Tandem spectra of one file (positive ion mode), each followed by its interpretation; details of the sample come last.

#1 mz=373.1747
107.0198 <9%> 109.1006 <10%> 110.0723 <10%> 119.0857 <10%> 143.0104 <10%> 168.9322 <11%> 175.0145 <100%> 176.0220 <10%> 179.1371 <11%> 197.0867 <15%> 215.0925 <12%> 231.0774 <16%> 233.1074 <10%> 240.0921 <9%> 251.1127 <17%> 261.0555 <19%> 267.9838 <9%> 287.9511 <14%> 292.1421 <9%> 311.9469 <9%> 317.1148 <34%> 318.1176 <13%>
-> Neutral losses: C4H8 to 317.1148. Fragments with one fitting formula: 119.0857 C9H11+. RT = 283 s

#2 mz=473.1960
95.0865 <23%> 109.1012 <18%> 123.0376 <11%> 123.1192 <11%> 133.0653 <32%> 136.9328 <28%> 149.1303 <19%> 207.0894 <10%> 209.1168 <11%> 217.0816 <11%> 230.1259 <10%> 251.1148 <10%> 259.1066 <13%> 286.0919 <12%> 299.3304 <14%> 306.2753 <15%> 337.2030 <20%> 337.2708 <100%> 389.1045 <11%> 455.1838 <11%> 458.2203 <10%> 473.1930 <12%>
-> Neutral losses: H2O to 455.1838. Fragments with one fitting formula: 109.1012 C8H13+, 95.0865 C7H11+. RT = 327 s

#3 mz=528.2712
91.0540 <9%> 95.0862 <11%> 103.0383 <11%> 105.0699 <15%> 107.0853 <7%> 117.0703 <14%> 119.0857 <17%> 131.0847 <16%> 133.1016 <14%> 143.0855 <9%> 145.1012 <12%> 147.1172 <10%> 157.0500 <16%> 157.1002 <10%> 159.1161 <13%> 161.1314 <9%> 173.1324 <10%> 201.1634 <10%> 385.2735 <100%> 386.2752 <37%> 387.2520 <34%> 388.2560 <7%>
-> Neutral losses: C2H8NO4P to 387.2520. Fragments with one fitting formula: 173.1324 C13H17+, 147.1172 C11H15+, 145.1012 C11H13+, 143.0855 C11H11+, 133.1016 C10H13+, 119.0857 C9H11+, 117.0703 C9H9+, 107.0853 C8H11+, 105.0699 C8H9+, 103.0383 C4H7O3+, 95.0862 C7H11+, 91.0540 C7H7+. Formula candidates: C26H43NO8P+, score 0.22. RT = 333 s

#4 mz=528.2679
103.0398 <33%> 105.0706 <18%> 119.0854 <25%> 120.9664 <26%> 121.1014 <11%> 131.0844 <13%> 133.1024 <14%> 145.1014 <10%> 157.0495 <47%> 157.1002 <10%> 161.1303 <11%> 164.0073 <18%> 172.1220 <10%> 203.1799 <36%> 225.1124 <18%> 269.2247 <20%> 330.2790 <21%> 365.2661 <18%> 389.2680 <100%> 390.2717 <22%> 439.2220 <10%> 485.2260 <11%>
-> Ion formula probably C24H44NNaO8P+. RT = 359 s.
Assigned peaks: 103.0398: C4H7O3+ | 105.0706: C8H9+ | 119.0854: C9H11+ | 121.1014: C9H13+ | 133.1024: C10H13+ | 145.1014: C11H13+ | 157.0495: C7H9O4+ | 157.1002: C12H13+ | 164.0073: C2H8NNaO4P+ | 203.1799: C15H23+ | 225.1124: C12H17O4+ | 389.2680: C22H38NaO4+ | 485.2260: C22H39NaO8P+

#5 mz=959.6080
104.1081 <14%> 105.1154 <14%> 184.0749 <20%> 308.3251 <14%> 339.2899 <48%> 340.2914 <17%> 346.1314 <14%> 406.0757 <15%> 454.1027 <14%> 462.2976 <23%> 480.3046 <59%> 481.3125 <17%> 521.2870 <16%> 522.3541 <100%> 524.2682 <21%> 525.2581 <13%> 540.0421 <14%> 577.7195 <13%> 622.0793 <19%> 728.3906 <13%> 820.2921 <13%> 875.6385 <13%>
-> Ion formula probably C46H93N2O14P2+. A better scan would help confirm this. RT = 369 s

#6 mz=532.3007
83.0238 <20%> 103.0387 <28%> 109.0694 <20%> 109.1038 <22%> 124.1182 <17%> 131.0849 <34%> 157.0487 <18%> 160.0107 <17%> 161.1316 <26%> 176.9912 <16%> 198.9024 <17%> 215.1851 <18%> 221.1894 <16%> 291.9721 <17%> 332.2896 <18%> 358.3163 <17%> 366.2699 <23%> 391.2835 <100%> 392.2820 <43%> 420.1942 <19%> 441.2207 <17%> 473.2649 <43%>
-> Ion formula probably C26H47NO8P+. A better scan would help confirm this. RT = 383 s

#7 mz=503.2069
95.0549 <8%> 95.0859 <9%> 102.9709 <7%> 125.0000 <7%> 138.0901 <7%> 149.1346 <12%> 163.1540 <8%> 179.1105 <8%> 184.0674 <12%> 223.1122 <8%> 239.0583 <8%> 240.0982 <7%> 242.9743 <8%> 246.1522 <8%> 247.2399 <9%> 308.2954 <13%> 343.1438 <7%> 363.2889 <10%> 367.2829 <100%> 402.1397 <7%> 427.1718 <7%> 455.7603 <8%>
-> Fragments with one fitting formula: 163.1540 C6H19N4O+, 95.0859 C7H11+. RT = 391 s

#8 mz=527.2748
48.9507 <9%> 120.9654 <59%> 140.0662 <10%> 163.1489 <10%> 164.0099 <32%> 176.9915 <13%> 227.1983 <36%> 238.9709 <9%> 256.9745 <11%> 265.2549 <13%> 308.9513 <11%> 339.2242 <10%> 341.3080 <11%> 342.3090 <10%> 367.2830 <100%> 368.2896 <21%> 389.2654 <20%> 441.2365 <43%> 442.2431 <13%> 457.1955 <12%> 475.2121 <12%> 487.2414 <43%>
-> Fragments with one fitting formula: 163.1489 C12H19+. RT = 391 s

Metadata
Source: Homo sapiens
Mass spectrometer: maXis
Sample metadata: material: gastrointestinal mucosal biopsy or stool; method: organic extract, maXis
Title: Human dataset
